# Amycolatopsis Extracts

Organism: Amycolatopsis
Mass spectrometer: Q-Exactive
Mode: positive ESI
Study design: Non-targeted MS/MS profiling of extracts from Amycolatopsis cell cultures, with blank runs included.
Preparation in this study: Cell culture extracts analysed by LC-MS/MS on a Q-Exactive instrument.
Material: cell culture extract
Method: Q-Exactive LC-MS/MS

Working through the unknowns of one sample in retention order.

{"title": 1, "rtSeconds": 425, "precursorCharge": "1+", "pepmass": 413.3810, "peak_mz": [77.0057, 81.0702, 83.0858, 85.1014, 87.0264, 91.0211, 95.0856, 97.1012, 100.0756, 101.0421, 101.0792, 105.0369, 109.1012, 111.1169, 119.0526, 123.1167, 147.0833, 161.0998, 186.1577, 203.1470, 395.3669, 413.3803], "y": [2, 4, 11, 6, 4, 1, 3, 11, 3, 2, 1, 1, 2, 4, 1, 1, 1, 2, 1, 1, 1, 100], "ann": ["C2H5OS+", "C6H9+", "C6H11+", "C6H13+", "C4H7S+", "C3H7OS+", "C7H11+", "C7H13+", "", "C5H9S+", "", "C4H9OS+", "C8H13+", "C8H15+", "C5H11OS+", "C9H15+", "C7H15OS+", "C8H17OS+", "", "C11H23OS+", "", "C26H53OS+ precursor"]}
Assignment: Best ion formula, uncertain: C26H53OS+.

{"title": 2, "rtSeconds": 425, "precursorCharge": "1+", "pepmass": 530.4047, "peak_mz": [116.0530, 172.1156, 206.1037, 269.2480, 283.2631], "y": [59, 100, 13, 2, 35], "ann": ["C5H10NS+", "C9H18NS+", "C9H20NS2+", "", "C18H35O2+"]}
Assignment: Best ion formula, uncertain: C30H60NO2S2+.

{"title": 3, "rtSeconds": 427, "precursorCharge": "1+", "pepmass": 399.3657, "peak_mz": [77.0058, 81.0700, 83.0858, 84.0446, 85.1013, 87.0265, 91.0213, 95.0854, 97.1012, 101.0420, 109.1012, 111.1167, 119.0531, 123.1167, 125.1328, 133.0683, 147.0841, 287.2411, 301.2563, 355.3404, 381.3556, 399.3658], "y": [3, 3, 11, 1, 4, 3, 2, 3, 11, 2, 2, 4, 1, 1, 1, 1, 1, 1, 2, 3, 3, 100], "ann": ["C2H5OS+", "C6H9+", "C6H11+", "", "C6H13+", "C4H7S+", "C3H7OS+", "C7H11+", "C7H13+", "C5H9S+", "C8H13+", "C8H15+", "C5H11OS+", "C9H15+", "C9H17+", "C6H13OS+", "C7H15OS+", "C17H35OS+", "C18H37OS+ (C7H14 lost)", "C23H47S+ (C2H4O lost)", "C25H49S+ (H2O lost)", "C25H51OS+ precursor"]}
Assignment: Best ion formula, uncertain: C25H51OS+.

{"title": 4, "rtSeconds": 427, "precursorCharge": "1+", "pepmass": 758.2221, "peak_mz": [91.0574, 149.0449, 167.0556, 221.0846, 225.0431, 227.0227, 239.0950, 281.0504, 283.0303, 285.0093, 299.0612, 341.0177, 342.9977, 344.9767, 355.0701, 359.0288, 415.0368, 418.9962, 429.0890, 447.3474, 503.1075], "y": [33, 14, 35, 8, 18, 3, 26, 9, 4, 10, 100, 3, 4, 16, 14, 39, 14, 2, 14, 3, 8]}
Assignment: Likely siloxane background ion.

{"title": 5, "rtSeconds": 428, "precursorCharge": "1+", "pepmass": 548.5250, "peak_mz": [85.1013, 89.0598, 107.0492, 107.0702, 119.0855, 133.0861, 149.0602, 151.0967, 177.1122, 195.1228], "y": [5, 50, 9, 6, 2, 33, 6, 6, 6, 100], "ann": ["C6H13+", "", "C7H7O+", "C4H11O3+", "", "", "", "C6H15O4+", "", "C8H19O5+"]}
Assignment: Best ion formula, uncertain: C32H70NO5+.
Possible structures for C32H66O5 [M+NH4]+ (probability): CCCCCCCCCCCCCCCCCCCCCCCCOCCOCCOCCOCCO (in silico), p=0.15; not listed, p=0.85

{"title": 6, "rtSeconds": 429, "precursorCharge": "1+", "pepmass": 624.4412, "peak_mz": [81.0701, 93.0702, 95.0856, 105.0701, 107.0857, 109.1012, 119.0856, 121.1014, 123.1169, 131.0856, 133.1012, 143.0853, 145.1013, 147.1167, 157.1012, 159.1173, 171.1168, 173.1328, 177.1641, 183.1172, 283.2632, 297.2798], "y": [95, 64, 96, 65, 78, 66, 100, 97, 37, 37, 83, 46, 98, 47, 61, 52, 45, 44, 48, 39, 46, 42], "ann": ["C6H9+", "C7H9+", "C7H11+", "C8H9+", "C8H11+", "C8H13+", "C9H11+", "C9H13+", "C9H15+", "C10H11+", "C10H13+", "C11H11+", "C11H13+", "C11H15+", "C12H13+", "C12H15+", "C13H15+", "C13H17+", "C13H21+", "C14H15+", "C18H35O2+", "C19H37O2+"]}
Assignment: Best ion formula, uncertain: C42H58NO3+.

{"title": 7, "rtSeconds": 429, "precursorCharge": "1+", "pepmass": 608.5472, "peak_mz": [81.0700, 83.0857, 85.1013, 93.0697, 95.0855, 97.1011, 105.0699, 107.0856, 109.1012, 117.0910, 119.0855, 121.1012, 133.1015, 145.1017, 157.1013, 171.1161, 177.1644, 255.2325, 283.2632, 283.2994, 341.3403, 447.3450], "y": [37, 24, 100, 21, 36, 22, 22, 23, 23, 37, 33, 36, 21, 25, 26, 18, 16, 32, 23, 16, 18, 19], "ann": ["C6H9+", "C6H11+", "C6H13+", "C7H9+", "C7H11+", "C7H13+", "C8H9+", "C8H11+", "C8H13+", "C6H13O2+", "C9H11+", "C9H13+", "C10H13+", "C11H13+", "C12H13+", "C13H15+", "C13H21+", "C16H31O2+", "C18H35O2+", "C19H39O+", "", ""]}
Assignment: C34H74NO7+; most likely C34H70O7 as [M+NH4]+. No structure assigned. Likely class: Organooxygen compounds. This scan alone may not settle the call.
Possible structures for C34H70O7 [M+NH4]+ (probability): CCCCCCCCCCCCCCCCOCC(C)OCC(C)OCC(C)OCC(C)OCC(C)OCC(C)O (in silico), p=0.17; not listed, p=0.83

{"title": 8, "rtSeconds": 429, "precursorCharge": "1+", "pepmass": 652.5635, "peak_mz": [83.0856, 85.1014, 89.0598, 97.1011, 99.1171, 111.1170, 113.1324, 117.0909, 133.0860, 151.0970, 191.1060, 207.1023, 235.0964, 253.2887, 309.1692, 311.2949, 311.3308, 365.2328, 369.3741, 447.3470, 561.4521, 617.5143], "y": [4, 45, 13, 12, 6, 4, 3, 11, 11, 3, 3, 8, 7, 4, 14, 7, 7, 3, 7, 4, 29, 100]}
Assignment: Fragments with one fitting formula: 99.1171 C7H15+, 97.1011 C7H13+, 89.0598 C4H9O2+, 85.1014 C6H13+. Formula: undetermined. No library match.
